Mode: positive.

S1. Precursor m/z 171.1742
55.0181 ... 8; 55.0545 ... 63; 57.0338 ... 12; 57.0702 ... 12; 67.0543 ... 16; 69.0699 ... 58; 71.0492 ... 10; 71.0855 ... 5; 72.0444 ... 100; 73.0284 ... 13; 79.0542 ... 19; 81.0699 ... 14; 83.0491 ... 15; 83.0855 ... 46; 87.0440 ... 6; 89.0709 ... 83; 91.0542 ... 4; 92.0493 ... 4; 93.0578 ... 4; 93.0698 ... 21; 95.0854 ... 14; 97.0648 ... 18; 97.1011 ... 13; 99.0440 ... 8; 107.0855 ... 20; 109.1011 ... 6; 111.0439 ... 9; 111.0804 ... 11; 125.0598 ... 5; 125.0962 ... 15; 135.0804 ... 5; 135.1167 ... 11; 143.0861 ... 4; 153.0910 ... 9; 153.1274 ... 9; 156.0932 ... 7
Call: C11H23O+; most likely C11H22O as [M+H]+. No structure assigned. RT 0.2 min.

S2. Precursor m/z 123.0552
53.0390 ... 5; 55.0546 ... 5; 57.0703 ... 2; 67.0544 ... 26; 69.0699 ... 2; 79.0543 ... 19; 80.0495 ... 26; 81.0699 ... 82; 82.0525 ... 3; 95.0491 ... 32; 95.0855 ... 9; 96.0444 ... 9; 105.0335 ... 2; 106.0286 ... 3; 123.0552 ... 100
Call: The ion is C6H7N2O+. RT 0.2 min.

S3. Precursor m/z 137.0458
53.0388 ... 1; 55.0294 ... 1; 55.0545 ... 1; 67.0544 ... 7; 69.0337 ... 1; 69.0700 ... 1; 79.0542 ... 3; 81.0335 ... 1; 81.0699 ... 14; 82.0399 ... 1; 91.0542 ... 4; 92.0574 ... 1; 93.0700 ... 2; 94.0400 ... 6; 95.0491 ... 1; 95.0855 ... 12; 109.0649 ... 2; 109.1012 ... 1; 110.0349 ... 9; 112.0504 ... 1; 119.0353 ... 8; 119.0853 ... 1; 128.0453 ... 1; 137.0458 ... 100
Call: Likely Hypoxanthine, Oc1ncnc2nc[nH]c12 (C5H4N4O, [M+H]+). RT 0.2 min.

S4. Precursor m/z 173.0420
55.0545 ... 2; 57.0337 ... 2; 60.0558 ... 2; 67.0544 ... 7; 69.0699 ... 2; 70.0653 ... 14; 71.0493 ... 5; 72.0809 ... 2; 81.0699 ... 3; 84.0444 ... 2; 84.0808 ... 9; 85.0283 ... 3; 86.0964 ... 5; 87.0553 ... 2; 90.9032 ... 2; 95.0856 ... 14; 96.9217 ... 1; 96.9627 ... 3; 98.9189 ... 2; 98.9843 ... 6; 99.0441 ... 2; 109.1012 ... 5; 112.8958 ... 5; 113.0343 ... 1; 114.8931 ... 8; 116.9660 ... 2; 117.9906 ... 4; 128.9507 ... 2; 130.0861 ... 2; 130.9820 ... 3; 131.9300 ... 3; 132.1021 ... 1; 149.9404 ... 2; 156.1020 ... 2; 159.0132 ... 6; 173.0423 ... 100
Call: Low-mass fragments fit 113.0343 C4H5N2O2+, 71.0493 C4H7O+, 57.0337 C3H5O+. RT 0.3 min.

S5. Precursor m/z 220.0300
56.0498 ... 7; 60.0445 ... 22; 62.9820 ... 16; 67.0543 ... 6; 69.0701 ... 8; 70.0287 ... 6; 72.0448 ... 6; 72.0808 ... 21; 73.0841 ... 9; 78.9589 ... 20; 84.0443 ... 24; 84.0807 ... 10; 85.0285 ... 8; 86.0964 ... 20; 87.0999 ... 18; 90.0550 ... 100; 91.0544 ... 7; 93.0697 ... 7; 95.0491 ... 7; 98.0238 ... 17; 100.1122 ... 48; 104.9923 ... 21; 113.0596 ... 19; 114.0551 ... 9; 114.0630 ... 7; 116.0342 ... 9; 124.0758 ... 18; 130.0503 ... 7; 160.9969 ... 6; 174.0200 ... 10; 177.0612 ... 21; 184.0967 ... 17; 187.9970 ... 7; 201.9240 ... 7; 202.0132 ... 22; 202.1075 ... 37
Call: No confident match or formula. RT 0.4 min.

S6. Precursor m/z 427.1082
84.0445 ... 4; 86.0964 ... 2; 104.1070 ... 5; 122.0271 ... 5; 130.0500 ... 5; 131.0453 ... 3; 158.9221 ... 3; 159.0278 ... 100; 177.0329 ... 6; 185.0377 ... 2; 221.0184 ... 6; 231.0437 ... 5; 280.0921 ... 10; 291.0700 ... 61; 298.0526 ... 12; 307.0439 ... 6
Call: Low-mass fragments fit 130.0500 C5H8NO3+, 104.1070 C5H14NO+. RT 0.4 min.

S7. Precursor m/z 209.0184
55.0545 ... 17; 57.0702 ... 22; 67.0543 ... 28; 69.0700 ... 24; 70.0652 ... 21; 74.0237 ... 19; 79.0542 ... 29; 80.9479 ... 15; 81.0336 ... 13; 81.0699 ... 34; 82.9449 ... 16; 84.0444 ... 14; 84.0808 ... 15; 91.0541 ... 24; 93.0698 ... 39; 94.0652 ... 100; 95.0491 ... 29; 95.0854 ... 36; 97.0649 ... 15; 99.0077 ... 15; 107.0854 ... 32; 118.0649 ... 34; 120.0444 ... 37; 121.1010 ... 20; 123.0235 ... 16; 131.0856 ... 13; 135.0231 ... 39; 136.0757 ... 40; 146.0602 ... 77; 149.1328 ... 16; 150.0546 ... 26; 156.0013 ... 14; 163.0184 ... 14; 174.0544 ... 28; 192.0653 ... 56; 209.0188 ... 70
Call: Low-mass fragments fit 99.0077 C4H3O3+, 84.0444 C4H6NO+, 74.0237 C2H4NO2+. RT 0.5 min.

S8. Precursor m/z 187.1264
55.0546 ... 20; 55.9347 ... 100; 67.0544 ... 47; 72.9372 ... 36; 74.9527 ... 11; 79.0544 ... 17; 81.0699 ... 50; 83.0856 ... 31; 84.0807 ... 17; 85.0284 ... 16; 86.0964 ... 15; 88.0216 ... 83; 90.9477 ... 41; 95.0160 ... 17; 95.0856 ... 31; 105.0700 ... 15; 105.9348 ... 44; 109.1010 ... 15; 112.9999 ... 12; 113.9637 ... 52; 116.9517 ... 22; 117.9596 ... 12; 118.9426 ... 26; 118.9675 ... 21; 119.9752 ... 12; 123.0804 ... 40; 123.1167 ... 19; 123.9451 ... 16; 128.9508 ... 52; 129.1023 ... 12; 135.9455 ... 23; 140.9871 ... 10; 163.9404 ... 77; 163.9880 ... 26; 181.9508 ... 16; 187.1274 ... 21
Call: Ion formula probably C9H19N2S+. This spectrum alone may not be enough to confirm it. Some main peaks are unassigned, so the spectrum may be mixed. RT 2.1 min.

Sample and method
Source: Mus musculus
MS platform: Q Exactive
Study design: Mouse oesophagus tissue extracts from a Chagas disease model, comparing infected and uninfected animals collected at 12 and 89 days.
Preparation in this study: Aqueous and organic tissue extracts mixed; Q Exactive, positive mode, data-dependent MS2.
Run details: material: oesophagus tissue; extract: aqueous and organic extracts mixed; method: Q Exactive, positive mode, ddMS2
Title: Mice GIMap Oesophagus Positive
